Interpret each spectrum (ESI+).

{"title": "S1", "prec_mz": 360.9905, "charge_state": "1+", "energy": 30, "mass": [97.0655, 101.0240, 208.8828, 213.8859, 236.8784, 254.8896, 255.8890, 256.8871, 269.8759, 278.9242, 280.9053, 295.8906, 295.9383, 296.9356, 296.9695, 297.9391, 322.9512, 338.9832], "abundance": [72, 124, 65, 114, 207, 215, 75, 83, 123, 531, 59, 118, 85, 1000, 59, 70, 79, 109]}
Likely inorganic or metal-containing ion. Observed at 1030 s.

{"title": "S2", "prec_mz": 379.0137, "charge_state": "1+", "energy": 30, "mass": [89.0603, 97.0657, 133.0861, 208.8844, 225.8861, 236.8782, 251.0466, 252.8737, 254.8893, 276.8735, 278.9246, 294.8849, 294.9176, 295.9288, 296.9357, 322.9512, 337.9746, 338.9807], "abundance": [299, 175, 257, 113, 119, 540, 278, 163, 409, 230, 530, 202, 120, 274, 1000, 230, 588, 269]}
Likely inorganic or metal-containing ion. Observed at 1040 s.

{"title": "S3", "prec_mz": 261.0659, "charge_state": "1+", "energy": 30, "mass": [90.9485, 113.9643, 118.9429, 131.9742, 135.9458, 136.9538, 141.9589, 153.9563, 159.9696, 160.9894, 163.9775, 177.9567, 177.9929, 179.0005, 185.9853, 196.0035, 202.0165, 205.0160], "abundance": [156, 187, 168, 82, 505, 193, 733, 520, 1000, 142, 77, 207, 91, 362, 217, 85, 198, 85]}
Likely iron adduct ion: FeC9H19NO4+. Observed at 1038 s.

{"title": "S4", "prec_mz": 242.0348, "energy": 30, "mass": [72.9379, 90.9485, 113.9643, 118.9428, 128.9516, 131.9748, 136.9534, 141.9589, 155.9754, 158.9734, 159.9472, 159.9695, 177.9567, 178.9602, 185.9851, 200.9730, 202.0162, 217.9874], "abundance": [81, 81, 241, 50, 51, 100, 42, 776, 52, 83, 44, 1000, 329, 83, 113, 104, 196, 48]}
Likely inorganic or metal-containing ion. Observed at 1014 s.

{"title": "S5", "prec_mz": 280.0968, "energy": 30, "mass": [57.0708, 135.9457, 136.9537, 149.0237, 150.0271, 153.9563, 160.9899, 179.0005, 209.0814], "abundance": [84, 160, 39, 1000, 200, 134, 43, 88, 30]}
Formula candidates: C17H14NO3+ (score 0.64, explains 29%). The first would be C17H13NO3 as [M+H]+. Observed at 1011 s.

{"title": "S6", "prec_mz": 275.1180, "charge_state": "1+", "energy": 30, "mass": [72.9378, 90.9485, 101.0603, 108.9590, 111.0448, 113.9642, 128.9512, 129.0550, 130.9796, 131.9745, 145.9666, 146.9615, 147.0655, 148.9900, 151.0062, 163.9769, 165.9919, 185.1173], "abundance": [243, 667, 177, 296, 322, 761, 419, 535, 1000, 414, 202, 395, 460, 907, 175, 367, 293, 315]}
Likely iron adduct ion: FeC11H25NO3+. Observed at 1047 s.

{"title": "S7", "prec_mz": 304.2482, "charge_state": "1+", "energy": 30, "mass": [69.0707, 111.1174, 112.1207, 199.1697], "abundance": [252, 1000, 90, 68], "label": ["C5H9+", "C8H15+", "", "C12H23O2+"]}
[M+NH4]+ of C16H30O4, probably 2,2,4-Trimethyl-1,3-pentadienol diisobutyrate, CC(C)C(=O)OCC(C)(C)C(OC(=O)C(C)C)C(C)C. Class: Carboxylic acids and derivatives. Observed at 1048 s.
Candidates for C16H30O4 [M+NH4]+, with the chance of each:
  2,2,4-Trimethyl-1,3-pentadienol diisobutyrate, CC(C)C(=O)OCC(C)(C)C(OC(=O)C(C)C)C(C)C 87%
  (3-butanoyloxy-2,2,4-trimethylpentyl) butanoate, CCCC(=O)OCC(C)(C)C(OC(=O)CCC)C(C)C 4%
  not listed 9%

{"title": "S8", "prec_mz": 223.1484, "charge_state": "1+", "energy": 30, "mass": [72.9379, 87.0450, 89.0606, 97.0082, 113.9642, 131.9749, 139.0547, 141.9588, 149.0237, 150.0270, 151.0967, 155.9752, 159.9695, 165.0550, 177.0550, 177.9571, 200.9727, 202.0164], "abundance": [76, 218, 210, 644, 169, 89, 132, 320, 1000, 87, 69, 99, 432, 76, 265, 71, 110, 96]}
Unassigned. The spectrum may be mixed. Observed at 1007 s.

{"title": "S9", "prec_mz": 259.1902, "energy": 30, "mass": [57.0707, 101.0602, 111.0448, 113.0605, 129.0552, 133.9505, 139.9633, 147.0654, 148.9775, 151.9612, 157.9742, 158.9492, 171.1016, 174.9852, 176.9593, 183.9893, 185.1180, 217.0323], "abundance": [238, 490, 550, 135, 1000, 164, 234, 840, 94, 130, 277, 109, 94, 980, 344, 96, 127, 138], "label": ["C4H9+", "C5H9O2+", "C6H7O2+", "C6H9O2+", "C6H9O3+", "", "", "C6H11O4+", "", "", "", "", "C9H15O3+ loss of C5H12O", "", "", "", "C10H17O3+ loss of C4H10O", ""]}
C14H27O4+; most likely C14H26O4 as [M+H]+. No structure assigned. Observed at 1030 s.
Candidates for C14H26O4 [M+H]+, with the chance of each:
  dibutyladipate, CCCCOC(=O)CCCCC(=O)OCCCC 30%
  Diisobutyl adipate, CC(C)COC(=O)CCCCC(=O)OCC(C)C 19%
  not listed 51%

{"title": "S10", "prec_mz": 304.2482, "charge_state": "1+", "energy": 30, "mass": [69.0707, 111.1174, 112.1207, 199.1697], "abundance": [258, 1000, 87, 73], "label": ["C5H9+", "C8H15+", "", "C12H23O2+"]}
[M+NH4]+ of C16H30O4, probably 2,2,4-Trimethyl-1,3-pentadienol diisobutyrate, CC(C)C(=O)OCC(C)(C)C(OC(=O)C(C)C)C(C)C. Observed at 1014 s.
Candidates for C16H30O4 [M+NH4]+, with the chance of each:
  2,2,4-Trimethyl-1,3-pentadienol diisobutyrate, CC(C)C(=O)OCC(C)(C)C(OC(=O)C(C)C)C(C)C 87%
  (3-butanoyloxy-2,2,4-trimethylpentyl) butanoate, CCCC(=O)OCC(C)(C)C(OC(=O)CCC)C(C)C 4%
  not listed 9%

{"title": "S11", "prec_mz": 435.1764, "charge_state": "1+", "energy": 30, "mass": [57.0343, 67.0156, 69.0708, 75.0448, 93.0555, 95.0863, 97.0654, 99.0441, 106.0661, 115.0764, 132.0447, 150.0555, 225.1035, 343.1282, 373.1046], "abundance": [332, 117, 134, 828, 1000, 172, 205, 150, 211, 108, 556, 161, 104, 124, 121], "label": ["C3H5O+", "", "C5H9+", "C3H7O2+", "C3H9O3+", "C7H11+", "C6H9O+", "C5H7O2+", "C7H8N+", "C6H11O2+", "C8H6NO+", "C8H8NO2+", "C14H13N2O+", "", "C18H17N2O7+ loss of C3H10O"]}
Best ion formula, uncertain: C21H27N2O8+. Observed at 1022 s.
Candidates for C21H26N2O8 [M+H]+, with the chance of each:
  O=C(Nc1ccc(Cc2ccc(NC(=O)OCC(O)CO)cc2)cc1)OCC(O)CO (in silico) 18%
  not listed 82%

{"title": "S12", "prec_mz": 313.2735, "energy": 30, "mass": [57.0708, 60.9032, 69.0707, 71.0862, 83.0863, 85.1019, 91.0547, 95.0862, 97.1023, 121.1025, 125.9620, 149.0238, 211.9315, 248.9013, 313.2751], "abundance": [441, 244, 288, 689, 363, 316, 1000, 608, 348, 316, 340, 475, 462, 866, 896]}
Not annotated. Observed at 1028 s.

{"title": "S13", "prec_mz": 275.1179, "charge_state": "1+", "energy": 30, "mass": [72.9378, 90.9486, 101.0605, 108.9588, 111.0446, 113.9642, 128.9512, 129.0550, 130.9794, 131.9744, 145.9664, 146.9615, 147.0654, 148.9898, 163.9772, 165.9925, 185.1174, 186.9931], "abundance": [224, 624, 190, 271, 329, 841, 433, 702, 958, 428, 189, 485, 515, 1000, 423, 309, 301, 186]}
Likely iron adduct ion: FeC11H25NO3+. Observed at 1011 s.

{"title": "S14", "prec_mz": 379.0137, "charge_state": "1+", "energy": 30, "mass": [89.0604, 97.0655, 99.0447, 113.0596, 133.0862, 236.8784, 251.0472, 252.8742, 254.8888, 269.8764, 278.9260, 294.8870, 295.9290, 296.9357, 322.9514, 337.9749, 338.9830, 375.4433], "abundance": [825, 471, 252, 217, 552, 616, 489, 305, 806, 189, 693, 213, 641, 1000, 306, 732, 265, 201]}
Likely inorganic or metal-containing ion. Observed at 1005 s.

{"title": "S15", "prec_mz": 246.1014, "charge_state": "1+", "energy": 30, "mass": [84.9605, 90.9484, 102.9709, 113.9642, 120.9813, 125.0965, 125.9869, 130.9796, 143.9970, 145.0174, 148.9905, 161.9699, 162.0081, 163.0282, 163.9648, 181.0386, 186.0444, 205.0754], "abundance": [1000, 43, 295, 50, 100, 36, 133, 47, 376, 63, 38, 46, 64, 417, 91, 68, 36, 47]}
Likely calcium adduct ion: CaC9H20NO4+. Observed at 1007 s.

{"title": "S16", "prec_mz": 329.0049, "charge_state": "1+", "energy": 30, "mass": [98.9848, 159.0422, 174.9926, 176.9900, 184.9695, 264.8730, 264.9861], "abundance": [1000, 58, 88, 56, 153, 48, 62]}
Likely inorganic or metal-containing ion. A better scan would help confirm this. Observed at 1038 s.

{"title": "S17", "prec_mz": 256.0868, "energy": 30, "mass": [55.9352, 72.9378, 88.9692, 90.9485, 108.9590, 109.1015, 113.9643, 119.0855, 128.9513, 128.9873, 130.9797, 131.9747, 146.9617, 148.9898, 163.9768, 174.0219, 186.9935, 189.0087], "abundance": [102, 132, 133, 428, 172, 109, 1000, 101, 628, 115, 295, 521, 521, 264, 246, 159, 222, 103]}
Likely iron adduct ion: FeC10H20N2O2+. Observed at 1030 s.

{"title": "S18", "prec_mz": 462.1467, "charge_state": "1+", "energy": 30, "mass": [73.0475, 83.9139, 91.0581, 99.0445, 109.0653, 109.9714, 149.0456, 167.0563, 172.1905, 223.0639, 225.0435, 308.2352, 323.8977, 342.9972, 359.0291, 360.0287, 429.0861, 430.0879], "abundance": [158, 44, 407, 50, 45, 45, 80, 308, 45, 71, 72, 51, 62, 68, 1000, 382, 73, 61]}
Likely siloxane background ion. Observed at 1045 s.

{"title": "S19", "prec_mz": 259.1902, "energy": 30, "mass": [57.0707, 101.0603, 111.0447, 113.0601, 129.0551, 133.9505, 139.9634, 147.0653, 151.9608, 157.9743, 158.9498, 171.1021, 174.9852, 175.9622, 176.9590, 177.0044, 185.1179, 217.0329], "abundance": [246, 646, 644, 182, 996, 134, 188, 860, 98, 180, 95, 94, 1000, 82, 396, 141, 166, 198], "label": ["C4H9+", "C5H9O2+", "C6H7O2+", "C6H9O2+", "C6H9O3+", "", "", "C6H11O4+", "", "", "", "C9H15O3+ loss of C5H12O", "", "", "", "", "C10H17O3+ loss of C4H10O", ""]}
Ion formula C14H27O4+; adduct and structure open. Class: Fatty Acyls. Observed at 1013 s.

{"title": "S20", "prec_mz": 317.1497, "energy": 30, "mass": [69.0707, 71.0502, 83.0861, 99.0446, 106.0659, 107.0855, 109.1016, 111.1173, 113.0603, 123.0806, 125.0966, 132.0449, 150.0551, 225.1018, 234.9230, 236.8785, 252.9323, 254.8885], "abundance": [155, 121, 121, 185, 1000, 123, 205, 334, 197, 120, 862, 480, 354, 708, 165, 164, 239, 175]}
No annotation. Observed at 1036 s.

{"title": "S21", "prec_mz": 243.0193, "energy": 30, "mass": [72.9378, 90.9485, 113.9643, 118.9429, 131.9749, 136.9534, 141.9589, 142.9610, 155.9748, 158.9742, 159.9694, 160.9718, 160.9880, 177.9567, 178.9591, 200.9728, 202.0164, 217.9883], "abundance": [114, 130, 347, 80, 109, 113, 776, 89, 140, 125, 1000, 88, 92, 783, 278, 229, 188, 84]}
Likely inorganic or metal-containing ion. Observed at 1003 s.

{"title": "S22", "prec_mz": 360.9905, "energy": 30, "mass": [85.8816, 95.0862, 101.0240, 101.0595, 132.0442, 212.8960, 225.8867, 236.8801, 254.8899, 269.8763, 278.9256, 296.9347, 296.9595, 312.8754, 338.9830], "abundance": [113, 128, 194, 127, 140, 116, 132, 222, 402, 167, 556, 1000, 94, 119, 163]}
Likely inorganic or metal-containing ion. Observed at 1011 s.

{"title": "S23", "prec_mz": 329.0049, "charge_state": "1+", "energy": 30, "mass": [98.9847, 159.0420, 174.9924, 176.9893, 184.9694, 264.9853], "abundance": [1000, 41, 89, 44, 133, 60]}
Likely inorganic or metal-containing ion. A better scan would help confirm this. Observed at 1020 s.

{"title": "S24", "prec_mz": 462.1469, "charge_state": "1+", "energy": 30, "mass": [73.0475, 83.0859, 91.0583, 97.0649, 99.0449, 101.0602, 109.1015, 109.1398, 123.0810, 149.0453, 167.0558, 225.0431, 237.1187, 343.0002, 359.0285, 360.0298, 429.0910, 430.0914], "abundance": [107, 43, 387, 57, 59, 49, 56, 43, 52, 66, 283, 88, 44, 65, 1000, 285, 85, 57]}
Likely siloxane background ion. Observed at 1025 s.

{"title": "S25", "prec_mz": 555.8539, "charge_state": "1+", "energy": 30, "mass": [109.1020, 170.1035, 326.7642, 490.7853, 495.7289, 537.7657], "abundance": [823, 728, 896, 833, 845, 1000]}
Likely inorganic or metal-containing ion. Observed at 1026 s.

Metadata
Study organism: Reticulitermes speratus
Acquired on: Q Exactive
Run details: organism: Reticulitermes speratus; isolate: KF_MT552; tissue: King food
